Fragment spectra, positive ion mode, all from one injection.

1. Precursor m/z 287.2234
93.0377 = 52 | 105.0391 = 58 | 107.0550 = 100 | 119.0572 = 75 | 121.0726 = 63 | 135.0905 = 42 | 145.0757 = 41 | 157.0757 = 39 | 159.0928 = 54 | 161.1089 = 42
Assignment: Low-mass fragments fit 157.0757 C10H9N2+, 145.0757 C9H9N2+. Retention time: 8.1 min.

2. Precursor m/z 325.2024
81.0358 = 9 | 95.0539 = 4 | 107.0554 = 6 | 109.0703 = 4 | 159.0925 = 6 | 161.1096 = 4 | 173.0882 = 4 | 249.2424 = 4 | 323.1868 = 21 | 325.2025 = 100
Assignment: Not annotated. Retention time: 7.6 min.

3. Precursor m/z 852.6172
71.0494 = 5 C4H7O+ | 85.0687 = 6 | 184.0522 = 48 | 425.2929 = 6 | 428.3128 = 8 C20H47NO6P+ | 665.5888 = 11 C45H77O3+ | 666.5914 = 7 | 667.6028 = 100 C45H79O3+ | 668.6075 = 56 | 669.6125 = 12
Assignment: Best ion formula, uncertain: C48H87NO9P+. Retention time: 8.1 min.

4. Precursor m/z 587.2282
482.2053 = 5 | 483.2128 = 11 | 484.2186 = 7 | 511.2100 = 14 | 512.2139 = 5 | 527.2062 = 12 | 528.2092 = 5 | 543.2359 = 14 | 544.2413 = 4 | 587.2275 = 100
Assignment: Losses from the precursor: CO2 to 543.2359, C2H4O2 to 527.2062. Ranked ion formulas (unconfirmed): C26H39N2O11S+ (score 0.47, explains 83%). Retention time: 7.6 min.

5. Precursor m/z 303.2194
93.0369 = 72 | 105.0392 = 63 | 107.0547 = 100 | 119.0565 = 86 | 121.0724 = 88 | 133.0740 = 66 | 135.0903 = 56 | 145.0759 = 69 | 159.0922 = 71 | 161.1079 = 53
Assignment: Low-mass fragments fit 161.1079 C10H13N2+, 145.0759 C9H9N2+. Retention time: 8.3 min.

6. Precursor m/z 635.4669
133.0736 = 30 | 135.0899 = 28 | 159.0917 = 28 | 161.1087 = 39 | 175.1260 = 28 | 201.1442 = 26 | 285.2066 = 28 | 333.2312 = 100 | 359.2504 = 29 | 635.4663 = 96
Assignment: Not annotated. Retention time: 8.2 min.

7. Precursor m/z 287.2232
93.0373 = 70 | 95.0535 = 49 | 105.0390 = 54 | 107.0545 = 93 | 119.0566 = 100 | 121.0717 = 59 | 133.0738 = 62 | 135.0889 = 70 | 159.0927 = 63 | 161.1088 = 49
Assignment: Unassigned. Retention time: 8.0 min.

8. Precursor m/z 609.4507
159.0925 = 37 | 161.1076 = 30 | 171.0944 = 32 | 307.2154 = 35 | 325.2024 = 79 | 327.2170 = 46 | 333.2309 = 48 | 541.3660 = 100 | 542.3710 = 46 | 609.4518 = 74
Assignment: Low-mass fragments fit 161.1076 C10H13N2+. Retention time: 8.0 min.

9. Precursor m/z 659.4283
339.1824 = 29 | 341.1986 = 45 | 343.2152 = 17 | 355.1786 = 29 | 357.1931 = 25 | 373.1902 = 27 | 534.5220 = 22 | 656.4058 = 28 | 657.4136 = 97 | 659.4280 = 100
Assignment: Best ion formula, uncertain: C40H60NaO6+. This scan alone may not settle the call. Retention time: 8.1 min.

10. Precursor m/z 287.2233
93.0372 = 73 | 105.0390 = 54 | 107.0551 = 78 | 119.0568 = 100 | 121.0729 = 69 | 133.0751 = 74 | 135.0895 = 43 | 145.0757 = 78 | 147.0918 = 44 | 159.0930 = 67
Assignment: Low-mass fragments fit 145.0757 C9H9N2+. Retention time: 8.7 min.

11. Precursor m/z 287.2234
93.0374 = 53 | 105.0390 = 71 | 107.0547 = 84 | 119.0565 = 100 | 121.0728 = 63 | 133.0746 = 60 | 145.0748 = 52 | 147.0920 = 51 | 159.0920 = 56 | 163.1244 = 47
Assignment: No confident match or formula. Retention time: 8.1 min.

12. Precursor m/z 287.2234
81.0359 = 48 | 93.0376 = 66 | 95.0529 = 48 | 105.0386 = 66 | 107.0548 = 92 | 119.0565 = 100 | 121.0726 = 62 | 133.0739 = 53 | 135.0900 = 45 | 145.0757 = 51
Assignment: Low-mass fragments fit 145.0757 C9H9N2+. Retention time: 7.9 min.

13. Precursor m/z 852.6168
113.1037 = 5 | 184.0514 = 42 | 428.3089 = 6 | 665.5899 = 12 | 666.5926 = 6 C41H81NO3P+ | 667.6024 = 100 C45H79O3+ | 668.6077 = 52 | 669.6083 = 11 | 850.6755 = 6 | 850.7302 = 6
Assignment: Best ion formula, uncertain: C48H87NO9P+. Retention time: 8.4 min.

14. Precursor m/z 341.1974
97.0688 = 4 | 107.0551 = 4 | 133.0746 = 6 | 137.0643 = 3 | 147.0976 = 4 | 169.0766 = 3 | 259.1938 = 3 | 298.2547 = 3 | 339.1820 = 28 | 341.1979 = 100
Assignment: Low-mass fragments fit 169.0766 C11H9N2+. Ranked ion formulas (unconfirmed): C19H25N4O2+ (score 0.09, explains 37%). Retention time: 8.3 min.

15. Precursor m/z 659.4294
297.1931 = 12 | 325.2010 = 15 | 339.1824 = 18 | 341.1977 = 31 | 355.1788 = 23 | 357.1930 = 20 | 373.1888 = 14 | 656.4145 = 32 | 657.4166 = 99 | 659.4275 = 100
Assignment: Best ion formula, uncertain: C40H60NaO6+. This scan alone may not settle the call. Retention time: 8.3 min.

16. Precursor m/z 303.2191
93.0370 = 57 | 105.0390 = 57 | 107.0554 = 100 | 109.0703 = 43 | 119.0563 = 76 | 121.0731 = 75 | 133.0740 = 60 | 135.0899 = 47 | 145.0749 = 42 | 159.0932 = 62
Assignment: No annotation. Retention time: 7.7 min.

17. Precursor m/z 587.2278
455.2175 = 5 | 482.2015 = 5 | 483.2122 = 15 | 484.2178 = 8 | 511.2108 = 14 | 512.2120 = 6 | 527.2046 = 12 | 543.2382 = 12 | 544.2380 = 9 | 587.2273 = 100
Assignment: Losses from the precursor: CO2 to 543.2382, C2H4O2 to 527.2046. Ranked ion formulas (unconfirmed): C26H39N2O11S+ (score 0.53, explains 81%). If C26H39N2O11S+: peaks explained: 543.2382 C25H39N2O9S+, 527.2046 C24H35N2O9S+, 511.2108 C24H35N2O8S+, 484.2178 C23H34NO10+, 483.2122 C26H31N2O7+, 482.2015 C23H32NO10+, 455.2175 C25H31N2O6+. Retention time: 7.7 min.

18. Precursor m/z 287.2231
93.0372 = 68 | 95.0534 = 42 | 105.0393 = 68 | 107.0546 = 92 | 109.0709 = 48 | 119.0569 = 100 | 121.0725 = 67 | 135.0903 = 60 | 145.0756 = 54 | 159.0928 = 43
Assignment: Low-mass fragments fit 145.0756 C9H9N2+. Retention time: 7.9 min.

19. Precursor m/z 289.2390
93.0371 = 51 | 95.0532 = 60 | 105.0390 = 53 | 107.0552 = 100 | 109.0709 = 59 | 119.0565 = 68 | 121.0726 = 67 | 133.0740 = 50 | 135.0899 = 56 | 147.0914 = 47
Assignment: Unassigned. Retention time: 7.6 min.

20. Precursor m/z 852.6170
113.1028 = 5 | 184.0513 = 40 | 425.3003 = 5 | 665.5917 = 11 | 666.5951 = 4 | 667.6034 = 100 C45H79O3+ | 668.6047 = 46 | 669.6085 = 12 | 849.6019 = 6 | 850.6686 = 6
Assignment: Best ion formula, uncertain: C48H87NO9P+. Retention time: 8.3 min.

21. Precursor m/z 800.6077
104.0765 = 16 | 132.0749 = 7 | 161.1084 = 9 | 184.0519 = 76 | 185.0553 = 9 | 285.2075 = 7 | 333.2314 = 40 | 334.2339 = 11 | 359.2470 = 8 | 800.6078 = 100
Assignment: Unassigned. Retention time: 8.2 min.

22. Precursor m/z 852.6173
85.0672 = 9 | 184.0518 = 49 | 428.3098 = 8 | 665.5885 = 11 C45H77O3+ | 667.6029 = 100 C45H79O3+ | 668.6076 = 53 | 669.6101 = 12 | 849.7197 = 6 | 850.6739 = 7 | 850.7238 = 6
Assignment: Best ion formula, uncertain: C48H87NO9P+. Retention time: 8.6 min.

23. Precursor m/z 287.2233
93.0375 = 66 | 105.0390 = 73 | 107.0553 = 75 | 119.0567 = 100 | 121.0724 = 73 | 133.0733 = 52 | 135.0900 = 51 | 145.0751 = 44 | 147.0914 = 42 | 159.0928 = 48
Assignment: Not annotated. Retention time: 8.1 min.

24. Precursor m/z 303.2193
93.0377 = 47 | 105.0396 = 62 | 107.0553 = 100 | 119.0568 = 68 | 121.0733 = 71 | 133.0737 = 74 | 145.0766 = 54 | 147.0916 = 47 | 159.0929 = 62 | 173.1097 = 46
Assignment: Low-mass fragments fit 145.0766 C9H9N2+. Retention time: 8.2 min.

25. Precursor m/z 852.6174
85.0679 = 8 | 184.0523 = 48 | 425.2963 = 8 | 428.3083 = 9 | 665.5883 = 12 C45H77O3+ | 666.5909 = 6 | 667.6031 = 100 C45H79O3+ | 668.6077 = 47 | 669.6049 = 13 | 850.7167 = 6
Assignment: Best ion formula, uncertain: C48H87NO9P+. Retention time: 8.6 min.

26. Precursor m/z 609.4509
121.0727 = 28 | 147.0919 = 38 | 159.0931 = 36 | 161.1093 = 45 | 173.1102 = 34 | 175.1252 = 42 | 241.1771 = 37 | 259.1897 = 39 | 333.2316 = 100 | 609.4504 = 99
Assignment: No annotation. Retention time: 7.9 min.

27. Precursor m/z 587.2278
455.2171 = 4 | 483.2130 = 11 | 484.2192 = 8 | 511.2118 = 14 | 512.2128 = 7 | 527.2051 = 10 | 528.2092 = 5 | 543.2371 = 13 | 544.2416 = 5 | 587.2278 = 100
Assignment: Losses from the precursor: CO2 to 543.2371, C2H4O2 to 527.2051. Ranked ion formulas (unconfirmed): C26H39N2O11S+ (score 0.22, explains 86%). Retention time: 7.7 min.

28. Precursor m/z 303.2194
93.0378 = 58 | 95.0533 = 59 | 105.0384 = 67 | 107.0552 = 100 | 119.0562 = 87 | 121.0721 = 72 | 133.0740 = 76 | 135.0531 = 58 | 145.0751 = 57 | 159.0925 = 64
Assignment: Unknown. Retention time: 7.7 min.

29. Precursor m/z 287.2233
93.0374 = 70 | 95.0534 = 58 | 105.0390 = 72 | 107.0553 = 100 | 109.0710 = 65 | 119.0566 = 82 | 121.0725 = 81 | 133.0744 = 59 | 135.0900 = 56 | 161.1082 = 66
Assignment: Unknown. Retention time: 7.7 min.

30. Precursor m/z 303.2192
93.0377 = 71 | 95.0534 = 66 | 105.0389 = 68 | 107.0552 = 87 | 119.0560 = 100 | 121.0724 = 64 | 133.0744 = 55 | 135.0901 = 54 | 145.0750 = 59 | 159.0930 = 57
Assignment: Unassigned. Retention time: 8.3 min.

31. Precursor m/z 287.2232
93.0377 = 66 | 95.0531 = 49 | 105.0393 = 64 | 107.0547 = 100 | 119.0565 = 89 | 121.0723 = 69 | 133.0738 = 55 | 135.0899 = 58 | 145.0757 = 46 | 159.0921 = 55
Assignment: Low-mass fragments fit 145.0757 C9H9N2+. Retention time: 7.9 min.

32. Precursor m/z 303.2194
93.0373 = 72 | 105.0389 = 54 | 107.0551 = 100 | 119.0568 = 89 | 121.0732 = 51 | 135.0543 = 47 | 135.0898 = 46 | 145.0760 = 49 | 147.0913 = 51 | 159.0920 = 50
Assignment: Low-mass fragments fit 145.0760 C9H9N2+. Retention time: 8.3 min.

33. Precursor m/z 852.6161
85.0678 = 9 | 184.0517 = 54 | 428.3098 = 8 | 665.5848 = 12 | 666.5923 = 7 | 667.6029 = 100 C45H79O3+ | 668.6048 = 55 | 669.6098 = 15 | 671.5197 = 11 | 850.6756 = 7
Assignment: Best ion formula, uncertain: C48H87NO9P+. Retention time: 8.4 min.

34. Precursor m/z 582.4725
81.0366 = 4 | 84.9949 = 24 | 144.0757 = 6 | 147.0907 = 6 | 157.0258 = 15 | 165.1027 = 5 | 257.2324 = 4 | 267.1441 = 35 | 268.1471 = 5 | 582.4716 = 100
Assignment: Low-mass fragments fit 165.1027 C9H13N2O+. Retention time: 8.1 min.

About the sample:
Organism: Sarcophyton glaucum
Mass spectrometer: maXis
Study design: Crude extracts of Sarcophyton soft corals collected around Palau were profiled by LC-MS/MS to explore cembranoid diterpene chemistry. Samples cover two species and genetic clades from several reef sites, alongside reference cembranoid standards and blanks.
Latitude and longitude as deposited: 7.27 N, 134.53 E
Method: C18 reverse phase, ESI positive, maXis
Setting: Short Drop-Off
Strain: S. glaucum clade F
Material: soft coral crude extract
Extract: dichloromethane-methanol (1:1)
Dataset: Sarcophyton coral samples from Palau
Keywords: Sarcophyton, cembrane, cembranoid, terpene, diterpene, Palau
